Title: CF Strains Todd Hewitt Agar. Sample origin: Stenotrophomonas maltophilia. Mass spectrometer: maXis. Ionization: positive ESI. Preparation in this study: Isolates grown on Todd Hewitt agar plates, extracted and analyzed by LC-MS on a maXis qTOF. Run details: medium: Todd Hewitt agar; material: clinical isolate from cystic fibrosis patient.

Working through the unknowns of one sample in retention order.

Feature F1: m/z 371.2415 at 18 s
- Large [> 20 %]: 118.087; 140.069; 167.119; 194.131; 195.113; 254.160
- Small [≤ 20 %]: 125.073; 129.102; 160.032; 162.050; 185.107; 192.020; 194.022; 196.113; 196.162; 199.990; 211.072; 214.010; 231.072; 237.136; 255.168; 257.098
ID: Small ions: 118.087 C5H12NO2+.

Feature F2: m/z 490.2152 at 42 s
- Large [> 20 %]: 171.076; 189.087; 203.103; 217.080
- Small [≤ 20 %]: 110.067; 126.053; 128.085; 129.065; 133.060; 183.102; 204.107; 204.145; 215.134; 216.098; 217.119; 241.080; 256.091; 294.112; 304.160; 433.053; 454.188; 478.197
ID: No confident match or formula.

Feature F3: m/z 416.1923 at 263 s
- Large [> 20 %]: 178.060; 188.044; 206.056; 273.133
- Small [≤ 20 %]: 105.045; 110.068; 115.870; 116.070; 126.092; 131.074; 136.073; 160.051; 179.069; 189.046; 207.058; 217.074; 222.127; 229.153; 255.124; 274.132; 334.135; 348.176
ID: Small ions: 126.092 C7H12NO+, 116.070 C5H10NO2+.

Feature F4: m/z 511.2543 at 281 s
- Large [> 20 %]: 130.064 [C9H8N+]; 227.117 [C14H15N2O+]; 228.120; 229.155 [C11H21N2O3+]; 255.110
- Small [≤ 20 %]: 101.067; 126.056; 147.857; 149.056 [C4H9N2O4+]; 163.094; 185.092 [C8H13N2O3+]; 203.064 [C7H11N2O5+]; 214.123 [C14H16NO+]; 231.140; 232.138; 239.111; 240.139 [C16H18NO+]; 256.114; 283.110; 284.105; 285.116 [C11H17N4O5+]; 354.131 [C20H20NO5+]
ID: C27H35N4O6+; most likely C27H34N4O6 as [M+H]+. No structure assigned. This scan alone may not settle the call. (p = 0.89)

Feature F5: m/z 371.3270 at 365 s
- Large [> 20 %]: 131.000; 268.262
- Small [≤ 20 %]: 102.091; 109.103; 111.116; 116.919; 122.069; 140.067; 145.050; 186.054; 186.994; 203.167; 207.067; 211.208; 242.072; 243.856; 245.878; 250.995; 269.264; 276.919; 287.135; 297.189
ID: Ion formula probably C21H43N2O3+. Much of the strong signal is not assigned to this ion.

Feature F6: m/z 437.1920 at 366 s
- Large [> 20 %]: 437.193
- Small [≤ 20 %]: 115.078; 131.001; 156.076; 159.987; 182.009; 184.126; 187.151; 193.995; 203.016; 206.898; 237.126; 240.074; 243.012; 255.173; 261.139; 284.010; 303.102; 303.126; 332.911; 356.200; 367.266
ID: Ion formula probably C24H30NaO6+. This ion alone may not settle the call.

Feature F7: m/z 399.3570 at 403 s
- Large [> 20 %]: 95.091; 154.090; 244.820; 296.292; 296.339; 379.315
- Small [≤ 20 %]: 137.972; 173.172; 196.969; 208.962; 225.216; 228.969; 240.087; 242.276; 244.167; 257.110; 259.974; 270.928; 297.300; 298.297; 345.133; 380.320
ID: Ion formula probably C23H47N2O3+. Much of the strong signal is not assigned to this ion.

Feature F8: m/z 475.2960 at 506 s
- Large [> 20 %]: 251.045 [C12H12O4P+]; 307.108 [C16H20O4P+]; 363.171 [C20H28O4P+]; 364.170
- Small [≤ 20 %]: 93.080; 142.938; 147.117 [C11H15+]; 181.224; 193.011; 218.932; 233.033; 237.807; 252.047; 253.051; 301.754; 306.730; 307.203; 308.112; 325.116; 325.141; 411.260; 419.234 [C24H36O4P+ loss of C4H8]
ID: C28H44O4P+; most likely C28H43O4P as [M+H]+. No structure assigned. (p = 0.77).
Ranked candidates for C28H43O4P [M+H]+: 0.29 CC(C)(C)CC(C)(C)c1ccc(OP(=O)(O)Oc2ccc(C(C)(C)CC(C)(C)C)cc2)cc1; 0.04 bis(4-octylphenyl) hydrogen phosphate, CCCCCCCCc1ccc(OP(=O)(O)Oc2ccc(CCCCCCCC)cc2)cc1; 0.04 bis(2,4-ditert-butylphenyl) hydrogen phosphate, CC(C)(C)c1ccc(OP(=O)(O)Oc2ccc(C(C)(C)C)cc2C(C)(C)C)c(C(C)(C)C)c1; 0.63 none of these

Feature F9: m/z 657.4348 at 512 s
- Large [> 20 %]: 267.122 [C14H19O5+]; 323.184 [C18H27O5+]; 433.185 [C23H29O8+]; 471.236 [C27H35O7+]
- Small [≤ 20 %]: 144.079; 157.096; 161.080 [C7H13O4+]; 163.116; 227.030; 259.171; 265.154; 268.127; 278.062; 304.017; 323.240 [C16H35O6+]; 324.189; 415.175 [C23H27O7+]; 415.227; 527.301 [C31H43O7+]; 528.308; 640.436; 655.320
ID: C39H61O8+; most likely C39H60O8 as [M+H]+. No structure assigned. This scan alone may not settle the call. (p = 0.70).
Ranked candidates for C39H60O8 [M+H]+: 0.24 CC(C)(C)c1cc(CCC(=O)OCC(CO)(CO)COC(=O)CCc2cc(C(C)(C)C)c(O)c(C(C)(C)C)c2)cc(C(C)(C)C)c1O; 0.07 CC(C)(C)c1cc(CCC(=O)OCC(C)(COC(=O)CCc2cc(C(C)(C)C)c(O)c(C(C)(C)C)c2)C(O)O)cc(C(C)(C)C)c1O; 0.03 CC(C)(C)c1cc(CCC(=O)OCOCCCOCOC(=O)CCc2cc(C(C)(C)C)c(O)c(C(C)(C)C)c2)cc(C(C)(C)C)c1O; 0.66 none of these

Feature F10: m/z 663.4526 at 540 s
- Large [> 20 %]: 439.200 [C26H32O4P+]; 495.267 [C30H40O4P+]; 496.264; 551.329 [C34H48O4P+]; 552.325; 607.393 [C38H56O4P+ loss of C4H8]; 608.396; 663.450 [C42H64O4P+ (precursor)]
- Small [≤ 20 %]: 186.122; 198.994; 296.069; 308.111; 327.950; 333.238; 363.281; 369.980; 423.754; 482.117; 499.213; 607.600; 609.401; 609.459
ID: [M+H]+ of C42H63O4P; a weak lead is Tris(2,4-di-tert-butylphenyl)phosphate, CC(C)(C)c1ccc(OP(=O)(Oc2ccc(C(C)(C)C)cc2C(C)(C)C)Oc2ccc(C(C)(C)C)cc2C(C)(C)C)c(C(C)(C)C)c1 or something close to it. (p = 0.58).
Ranked candidates for C42H63O4P [M+H]+: 0.44 Tris(2,4-di-tert-butylphenyl)phosphate, CC(C)(C)c1ccc(OP(=O)(Oc2ccc(C(C)(C)C)cc2C(C)(C)C)Oc2ccc(C(C)(C)C)cc2C(C)(C)C)c(C(C)(C)C)c1; 0.06 tris(2,6-ditert-butylphenyl) phosphate, CC(C)(C)c1cccc(C(C)(C)C)c1OP(=O)(Oc1c(C(C)(C)C)cccc1C(C)(C)C)Oc1c(C(C)(C)C)cccc1C(C)(C)C; 0.50 none of these

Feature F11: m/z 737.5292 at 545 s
- Large [> 20 %]: 565.521 [C36H69O4+]; 566.521
- Small [≤ 20 %]: 97.101 [C7H13+]; 99.116 [C7H15+]; 123.119; 163.033; 175.130; 184.064; 245.006; 337.965; 396.882; 422.412; 422.739; 487.202; 538.716; 551.497; 563.491; 566.032; 607.698; 621.407 [C32H62O9P+]; 663.434; 735.456
ID: Ion formula probably C39H78O10P+. (p = 0.58)

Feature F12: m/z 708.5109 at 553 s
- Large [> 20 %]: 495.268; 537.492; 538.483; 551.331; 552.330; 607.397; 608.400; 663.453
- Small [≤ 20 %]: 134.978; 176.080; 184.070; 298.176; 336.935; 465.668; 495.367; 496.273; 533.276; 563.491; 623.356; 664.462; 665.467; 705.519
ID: Mass differences fit C2H7N to 663.453.

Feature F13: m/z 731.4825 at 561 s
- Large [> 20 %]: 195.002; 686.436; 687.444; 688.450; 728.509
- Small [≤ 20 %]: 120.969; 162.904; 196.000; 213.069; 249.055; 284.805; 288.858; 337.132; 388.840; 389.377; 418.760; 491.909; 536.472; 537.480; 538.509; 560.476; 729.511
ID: Ion formula probably C37H73NaO10P+. Much of the strong signal is not assigned to this ion.

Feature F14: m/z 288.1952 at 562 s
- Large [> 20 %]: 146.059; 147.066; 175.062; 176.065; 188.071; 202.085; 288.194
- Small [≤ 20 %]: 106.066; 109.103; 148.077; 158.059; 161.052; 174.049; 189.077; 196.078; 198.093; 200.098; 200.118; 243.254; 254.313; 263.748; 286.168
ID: The ion is C18H26NO2+.

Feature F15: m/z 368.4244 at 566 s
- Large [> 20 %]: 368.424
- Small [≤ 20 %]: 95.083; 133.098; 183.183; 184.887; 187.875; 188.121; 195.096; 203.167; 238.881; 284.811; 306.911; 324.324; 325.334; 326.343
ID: Ion formula probably C25H54N+. This scan alone may not settle the call.

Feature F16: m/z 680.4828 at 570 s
- Large [> 20 %]: 495.267 [C30H40O4P+]; 496.273; 551.330 [C34H48O4P+]; 607.387 [C38H56O4P+ loss of C4H11N]; 608.395; 663.455 [C42H64O4P+ loss of NH3]; 664.456
- Small [≤ 20 %]: 133.084; 174.050; 288.201; 439.201 [C26H32O4P+]; 440.203; 493.455; 497.263; 512.059; 552.334; 553.338 [C34H50O4P+]; 608.466; 609.398; 666.466 [C41H65NO4P+ loss of CH2]; 677.399; 678.405
ID: [M+NH4]+ of C42H63O4P; probably Tris(2,4-di-tert-butylphenyl)phosphate, CC(C)(C)c1ccc(OP(=O)(Oc2ccc(C(C)(C)C)cc2C(C)(C)C)Oc2ccc(C(C)(C)C)cc2C(C)(C)C)c(C(C)(C)C)c1 or a near isomer. (p = 0.80).
Ranked candidates for C42H63O4P [M+NH4]+: 0.39 Tris(2,4-di-tert-butylphenyl)phosphate, CC(C)(C)c1ccc(OP(=O)(Oc2ccc(C(C)(C)C)cc2C(C)(C)C)Oc2ccc(C(C)(C)C)cc2C(C)(C)C)c(C(C)(C)C)c1; 0.61 none of these

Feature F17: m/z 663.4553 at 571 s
- Large [> 20 %]: 439.204 [C26H32O4P+]; 495.266 [C30H40O4P+]; 496.274; 551.331 [C34H48O4P+]; 552.331; 607.395; 608.396
- Small [≤ 20 %]: 134.147; 327.082; 383.141 [C22H24O4P+]; 384.148; 440.218; 497.273; 498.270; 523.471; 545.249; 552.429; 553.334; 583.166; 660.478; 661.491; 663.460
ID: [M+H]+ of C42H63O4P; best candidate, uncertain: Tris(2,4-di-tert-butylphenyl)phosphate, CC(C)(C)c1ccc(OP(=O)(Oc2ccc(C(C)(C)C)cc2C(C)(C)C)Oc2ccc(C(C)(C)C)cc2C(C)(C)C)c(C(C)(C)C)c1. (p = 0.57).
Ranked candidates for C42H63O4P [M+H]+: 0.57 Tris(2,4-di-tert-butylphenyl)phosphate, CC(C)(C)c1ccc(OP(=O)(Oc2ccc(C(C)(C)C)cc2C(C)(C)C)Oc2ccc(C(C)(C)C)cc2C(C)(C)C)c(C(C)(C)C)c1; 0.43 none of these

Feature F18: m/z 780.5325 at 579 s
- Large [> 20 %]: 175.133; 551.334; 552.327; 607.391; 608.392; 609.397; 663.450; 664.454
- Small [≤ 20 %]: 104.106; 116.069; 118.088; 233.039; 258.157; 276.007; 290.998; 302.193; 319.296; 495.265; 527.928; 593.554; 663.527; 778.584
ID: Small ions: 116.069 C5H10NO2+, 104.106 C5H14NO+.

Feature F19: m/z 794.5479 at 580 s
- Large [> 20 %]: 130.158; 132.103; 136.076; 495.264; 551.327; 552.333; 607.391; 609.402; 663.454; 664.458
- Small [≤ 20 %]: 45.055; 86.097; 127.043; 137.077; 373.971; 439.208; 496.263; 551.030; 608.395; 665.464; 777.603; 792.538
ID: Small ions: 132.103 C6H14NO2+, 130.158 C8H20N+, 86.097 C5H12N+.

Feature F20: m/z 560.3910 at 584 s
- Large [> 20 %]: 236.124 [C11H19NNaO3+]; 388.247 [C21H35NNaO4+]; 448.268 [C23H39NNaO6+]; 500.372; 560.391 [C31H55NNaO6+ (precursor)]
- Small [≤ 20 %]: 84.047; 107.049 [C7H7O+]; 113.076; 161.044 [C6H9O5+]; 190.120 [C10H17NNaO+]; 193.141; 197.082; 216.101 [C13H14NO2+]; 226.153; 232.839; 254.138 [C13H20NO4+]; 276.116; 443.825; 449.273; 498.349; 501.377; 558.373
ID: C31H55NNaO6+; most likely C31H55NO6 as [M+Na]+. No structure assigned. This scan alone may not settle the call. (p = 0.77)

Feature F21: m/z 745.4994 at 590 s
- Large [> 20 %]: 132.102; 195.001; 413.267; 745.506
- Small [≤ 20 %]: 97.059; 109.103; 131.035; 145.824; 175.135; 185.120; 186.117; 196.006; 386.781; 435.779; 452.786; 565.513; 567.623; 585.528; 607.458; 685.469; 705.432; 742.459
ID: Ion formula probably C38H75NaO10P+.

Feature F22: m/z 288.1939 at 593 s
- Large [> 20 %]: 175.062; 188.069 [C11H10NO2+]; 288.195 [C18H26NO2+ (precursor)]
- Small [≤ 20 %]: 79.877; 108.065; 117.054; 118.062; 119.070; 129.062; 144.041; 147.065; 148.070; 174.054 [C10H8NO2+]; 176.066; 186.055; 187.056; 199.070; 202.085 [C12H12NO2+ loss of C6H14]; 203.088; 204.102 [C12H14NO2+ loss of C6H12]; 215.122; 286.167
ID: Ion formula probably C18H26NO2+. (p = 0.81)
